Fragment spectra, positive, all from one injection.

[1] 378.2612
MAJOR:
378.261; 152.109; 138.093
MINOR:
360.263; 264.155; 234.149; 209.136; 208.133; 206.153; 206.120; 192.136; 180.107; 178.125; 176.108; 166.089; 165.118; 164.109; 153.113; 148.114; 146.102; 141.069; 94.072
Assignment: Ion formula C22H36NO4+; adduct and structure open. This scan alone may not settle the call. Much of the strong signal is not assigned to this ion. Retention 267 s.

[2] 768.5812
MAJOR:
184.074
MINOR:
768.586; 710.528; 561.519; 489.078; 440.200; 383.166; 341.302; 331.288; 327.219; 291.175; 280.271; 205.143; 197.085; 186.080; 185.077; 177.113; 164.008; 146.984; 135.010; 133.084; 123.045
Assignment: Ion formula probably C44H83NO7P+. Likely class: Glycerophospholipids. (p = 0.76). Retention 552 s.
Fragment ions: 123.045: C7H7O2+; 184.074: C5H15NO4P+; 768.586: precursor

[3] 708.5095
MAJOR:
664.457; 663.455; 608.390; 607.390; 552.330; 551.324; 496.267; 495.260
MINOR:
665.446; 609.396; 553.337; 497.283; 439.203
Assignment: Formula candidates: C37H75NO9P+ (62% of fragment height). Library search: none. Retention 720 s.

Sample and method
Organism or sample type: Mus musculus
Mass spectrometer: maXis 4G
Treatment: taurocholic acid gavage
Extract: methanol-water (7:3)
Material: ileum
Title: Bile acids gavage experiment
